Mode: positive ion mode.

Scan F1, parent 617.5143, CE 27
95.0851(17) [C7H11+];
109.1007(13) [C8H13+];
261.2195(16) [C18H29O+];
335.2560(13) [C21H35O3+];
337.2715(16) [C21H37O3+];
339.2870(24) [C21H39O3+];
525.4636(17) [C36H61O2+ loss of C3H8O3];
543.4743(12) [C36H63O3+ loss of C3H6O2];
599.4996(35) [C39H67O4+ loss of H2O];
617.5101(100) [precursor]
ID: Best ion formula, uncertain: C39H69O5+. Estimated probability 0.70. Eluted at 11.6 min.

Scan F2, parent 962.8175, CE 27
165.0903(6) [C10H13O2+];
207.1006(100) [C12H15O3+];
431.3867(6) [C29H51O2+];
473.3971(50) [C31H53O3+]
ID: Likely alpha-TOCHOPHERYL ACETATE, CC(=O)Oc1c(C)c(C)c2c(c1C)CCC(C)(CCCC(C)CCCC(C)CCCC(C)C)O2 or a close isomer (C31H52O3, [2M+NH4]+). Class: Prenol lipids. This ion alone may not settle the call. Estimated probability 0.88. Eluted at 11.6 min.

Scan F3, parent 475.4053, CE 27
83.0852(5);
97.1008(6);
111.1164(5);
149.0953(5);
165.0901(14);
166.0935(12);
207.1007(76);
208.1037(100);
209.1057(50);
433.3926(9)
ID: Best ion formula, uncertain: C31H53O3+. What was isolated is the M+2 isotope of that ion. Eluted at 11.6 min.

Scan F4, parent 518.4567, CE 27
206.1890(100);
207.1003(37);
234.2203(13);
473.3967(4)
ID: Formula candidates: C33H60NO3+ (77% of fragment height). Under C33H60NO3+: fragment formulas: 473.3967 C31H53O3+, 234.2203 C16H28N+, 207.1003 C12H15O3+, 206.1890 C14H24N+. Eluted at 11.7 min.

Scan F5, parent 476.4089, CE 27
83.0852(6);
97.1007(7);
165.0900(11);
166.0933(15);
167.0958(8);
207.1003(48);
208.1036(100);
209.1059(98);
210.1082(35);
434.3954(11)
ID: Precursor loses C2H2O to 434.3954. Fragments with one fitting formula: 97.1007 C7H13+, 83.0852 C6H11+. Eluted at 11.7 min.

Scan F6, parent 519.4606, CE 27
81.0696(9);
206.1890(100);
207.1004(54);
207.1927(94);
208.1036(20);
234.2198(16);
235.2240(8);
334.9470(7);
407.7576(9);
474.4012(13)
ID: Precursor loses C2H7N to 474.4012. Fragments with one fitting formula: 81.0696 C6H9+. Eluted at 11.7 min.

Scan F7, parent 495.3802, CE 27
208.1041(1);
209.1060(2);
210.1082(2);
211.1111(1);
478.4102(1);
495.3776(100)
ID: Composition C31H52NaO3+; not identified further. This ion alone may not settle the call. Eluted at 11.7 min.

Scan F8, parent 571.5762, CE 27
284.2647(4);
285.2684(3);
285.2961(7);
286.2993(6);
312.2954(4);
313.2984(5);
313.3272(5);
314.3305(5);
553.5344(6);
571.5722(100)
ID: No annotation. Eluted at 11.7 min.

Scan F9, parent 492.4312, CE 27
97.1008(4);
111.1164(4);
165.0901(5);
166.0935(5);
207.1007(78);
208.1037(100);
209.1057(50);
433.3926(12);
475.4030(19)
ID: Best ion formula, uncertain: C31H56NO3+. What was isolated is the M+2 isotope of that ion. Eluted at 11.8 min.

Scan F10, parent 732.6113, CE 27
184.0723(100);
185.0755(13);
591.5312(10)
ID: Composition C41H84N2O6P+; not identified further. Class: Sphingolipids. What was isolated is the M+1 isotope of that ion. Estimated probability 0.94. Eluted at 11.8 min.

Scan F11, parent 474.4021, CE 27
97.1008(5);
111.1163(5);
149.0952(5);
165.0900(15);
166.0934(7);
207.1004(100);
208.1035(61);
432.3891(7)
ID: [M+H]+ of C31H52O3; a weak lead is alpha-TOCHOPHERYL ACETATE, CC(=O)Oc1c(C)c(C)c2c(c1C)CCC(C)(CCCC(C)CCCC(C)CCCC(C)C)O2 or something close to it. Class: Prenol lipids. What was isolated is the M+1 isotope of that ion. Estimated probability 0.66. Eluted at 11.8 min.

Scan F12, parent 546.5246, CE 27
206.1890(100) [C14H24N+];
234.2201(25) [C16H28N+];
528.5108(5) [C36H66NO+ loss of H2O]
ID: Probably Cer 36:2;O2, C36H69NO3, as [M+H-H2O]+. Estimated probability 0.72. Eluted at 11.9 min.

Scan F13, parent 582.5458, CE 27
196.2047(23) [C13H26N+];
208.2046(100) [C14H26N+];
224.2358(7) [C15H30N+];
226.2151(12) [C14H28NO+];
236.2357(30) [C16H30N+];
534.5211(8) [C35H68NO2+ loss of CH4O2];
546.5211(14) [C36H68NO2+ loss of 2 H2O];
564.5316(6) [C36H70NO3+ loss of H2O]
ID: A weak lead: Cer 36:1;O3, C36H71NO4, [M+H]+. Estimated probability 0.68. Eluted at 11.9 min.

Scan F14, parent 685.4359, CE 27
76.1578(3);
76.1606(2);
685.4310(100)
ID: Best ion formula, uncertain: C42H63NaO4P+. This ion alone may not settle the call. Eluted at 11.9 min.

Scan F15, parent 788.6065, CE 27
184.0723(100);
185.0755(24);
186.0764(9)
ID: Best ion formula, uncertain: C44H85NO8P+. What was isolated is the M+2 isotope of that ion. Estimated probability 0.71. Eluted at 12.1 min.

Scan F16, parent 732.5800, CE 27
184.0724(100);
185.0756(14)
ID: Best ion formula, uncertain: C41H81NO7P+. Class: Glycerophospholipids. What was isolated is the M+2 isotope of that ion. Estimated probability 0.84. The spectrum may be mixed. Eluted at 12.1 min.

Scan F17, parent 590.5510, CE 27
220.2046(8) [C15H26N+];
234.2201(100) [C16H28N+];
572.5366(23) [C38H70NO2+ loss of H2O]
ID: A weak lead: Cer 38:3;O2, C38H71NO3, [M+H]+. Estimated probability 0.65. Eluted at 12.1 min.

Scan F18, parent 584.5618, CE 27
210.2203(11) [C14H28N+];
228.2307(14) [C14H30NO+];
238.2514(4) [C16H32N+];
256.2618(6) [C16H34NO+];
285.2405(4) [C17H33O3+];
339.2870(4);
356.3499(6) [C22H46NO2+];
548.5367(8) [C36H70NO2+ loss of 2 H2O];
549.4847(5);
566.5471(100) [C36H72NO3+ loss of H2O]
ID: Probably Cer 36:0;O3, C36H73NO4, as [M+H]+. Estimated probability 0.90. Eluted at 12.1 min.

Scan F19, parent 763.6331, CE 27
184.0721(100) [C5H15NO4P+];
185.0756(14);
186.0764(10)
ID: Best ion formula, uncertain: C42H88N2O7P+. This ion alone may not settle the call. Estimated probability 0.67. The spectrum may be mixed. Eluted at 12.2 min.

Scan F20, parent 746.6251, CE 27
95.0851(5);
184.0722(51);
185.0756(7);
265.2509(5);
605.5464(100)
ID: Composition C42H86N2O6P+; not identified further. What was isolated is the M+1 isotope of that ion. The spectrum may be mixed. Eluted at 12.2 min.

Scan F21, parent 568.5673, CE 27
208.2046(14) [C14H26N+];
209.2081(15);
228.2308(12) [C14H30NO+];
256.2618(14) [C16H34NO+];
284.2929(9) [C18H38NO+];
311.2923(7) [C20H39O2+];
312.3239(14) [C20H42NO+];
340.3551(8) [C22H46NO+];
550.5521(100) [C36H72NO2+ loss of H2O];
568.5627(54) [precursor]
ID: Probably Cer 36:0;O2, C36H73NO3, as [M+H]+. Estimated probability 0.73. Eluted at 12.3 min.

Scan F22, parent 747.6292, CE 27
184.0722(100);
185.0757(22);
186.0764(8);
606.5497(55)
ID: A weak lead: SM 37:1;O2, C42H85N2O6P, [M+H]+. What was isolated is the M+2 isotope of that ion. Estimated probability 0.68. The spectrum may be mixed. Eluted at 12.4 min.

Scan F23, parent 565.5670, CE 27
247.2407(7) [C18H31+];
265.2509(12) [C18H33O+];
281.2933(50) [C18H37N2+];
282.2773(100) [C18H36NO+];
299.3037(56) [C18H39N2O+];
309.3244(49) [C20H41N2+];
310.3084(100) [C20H40NO+];
327.3349(55) [C20H43N2O+];
565.5634(20) [precursor]
ID: [M+H]+ of C36H72N2O2; a weak lead is N-[2-(hexadecanoylamino)ethyl]octadecanamide, CCCCCCCCCCCCCCCCCC(=O)NCCNC(=O)CCCCCCCCCCCCCCC or something close to it. Estimated probability 0.52. Eluted at 12.4 min.
Chance of each structure for C36H72N2O2 [M+H]+: 42% N-[2-(hexadecanoylamino)ethyl]octadecanamide, CCCCCCCCCCCCCCCCCC(=O)NCCNC(=O)CCCCCCCCCCCCCCC; 58% not listed

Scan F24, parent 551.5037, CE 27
81.0695(11) [C6H9+];
83.0851(11) [C6H11+];
85.1008(11) [C6H13+];
95.0851(23) [C7H11+];
97.1007(9) [C7H13+];
109.1006(17) [C8H13+];
123.1161(10) [C9H15+];
137.1317(4) [C10H17+];
239.2352(16) [C16H31O+];
551.4998(100) [precursor]
ID: Composition C35H67O4+; not identified further. Class: Glycerolipids. Estimated probability 1.00. Eluted at 12.5 min.

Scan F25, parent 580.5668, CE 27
194.1891(8) [C13H24N+];
196.2047(10) [C13H26N+];
208.2045(100) [C14H26N+];
210.2202(8) [C14H28N+];
222.2201(84) [C15H28N+];
226.2149(15) [C14H28NO+];
236.2356(6) [C16H30N+];
240.2305(11) [C15H30NO+];
544.5416(4) [C37H70NO+ loss of 2 H2O];
562.5521(11) [C37H72NO2+ loss of H2O]
ID: Probably Cer 37:1;O2, C37H73NO3, as [M+H]+. Estimated probability 0.78. Eluted at 12.5 min.

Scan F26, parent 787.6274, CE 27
184.0723(100) [C5H15NO4P+];
185.0755(12)
ID: Best ion formula, uncertain: C44H88N2O7P+. Estimated probability 0.58. Eluted at 12.5 min.

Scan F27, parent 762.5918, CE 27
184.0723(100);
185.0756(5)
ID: Probably PC 34:1, C42H82NO8P, as [M+H]+. What was isolated is the M+2 isotope of that ion. Estimated probability 0.85. Eluted at 12.6 min.

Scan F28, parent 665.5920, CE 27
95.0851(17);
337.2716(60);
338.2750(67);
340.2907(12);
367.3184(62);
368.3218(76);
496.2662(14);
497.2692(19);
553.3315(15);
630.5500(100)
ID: Best ion formula, uncertain: C41H78NO5+. Eluted at 12.6 min.

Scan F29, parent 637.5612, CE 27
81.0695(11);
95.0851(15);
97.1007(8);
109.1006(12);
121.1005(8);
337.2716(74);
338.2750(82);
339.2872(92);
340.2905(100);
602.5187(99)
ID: Best ion formula, uncertain: C39H74NO5+. What was isolated is the M+1 isotope of that ion. Estimated probability 0.86. Eluted at 12.6 min.

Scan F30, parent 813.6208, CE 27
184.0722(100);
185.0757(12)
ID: Probably PC 38:3, C46H86NO8P, as [M+H]+. What was isolated is the M+1 isotope of that ion. Estimated probability 0.83. Eluted at 12.6 min.

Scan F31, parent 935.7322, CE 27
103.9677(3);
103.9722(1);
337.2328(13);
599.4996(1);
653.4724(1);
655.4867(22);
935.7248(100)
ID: Best ion formula, uncertain: C57H100NaO8+. Eluted at 12.7 min.

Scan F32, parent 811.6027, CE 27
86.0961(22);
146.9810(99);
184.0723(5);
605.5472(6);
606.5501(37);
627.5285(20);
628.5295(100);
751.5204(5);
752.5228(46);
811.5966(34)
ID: Precursor loses C3H9N to 752.5228. Fragments with one fitting formula: 86.0961 C5H12N+. Eluted at 12.7 min.

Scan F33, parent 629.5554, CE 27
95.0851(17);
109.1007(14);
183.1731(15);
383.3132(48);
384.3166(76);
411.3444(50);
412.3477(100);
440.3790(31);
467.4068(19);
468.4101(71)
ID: Fragments with one fitting formula: 109.1007 C8H13+, 95.0851 C7H11+. Eluted at 12.7 min.

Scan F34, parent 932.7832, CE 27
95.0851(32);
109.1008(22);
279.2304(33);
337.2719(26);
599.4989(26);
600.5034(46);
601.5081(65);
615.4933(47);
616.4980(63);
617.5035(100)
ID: Best ion formula, uncertain: C57H104NO8+. Class: Glycerolipids. What was isolated is the M+2 isotope of that ion. Estimated probability 0.90. Eluted at 12.7 min.

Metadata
Species: Helicoverpa armigera
Acquired on: Thermo Fusion Tribrid Orbitrap
Study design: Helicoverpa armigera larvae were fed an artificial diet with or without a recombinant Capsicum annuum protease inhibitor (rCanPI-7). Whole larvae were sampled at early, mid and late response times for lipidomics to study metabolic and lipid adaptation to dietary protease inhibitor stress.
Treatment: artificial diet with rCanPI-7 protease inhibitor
Material: whole larvae
Method: positive mode
Medium: artificial diet
Time: mid response (12-24 h)
Project: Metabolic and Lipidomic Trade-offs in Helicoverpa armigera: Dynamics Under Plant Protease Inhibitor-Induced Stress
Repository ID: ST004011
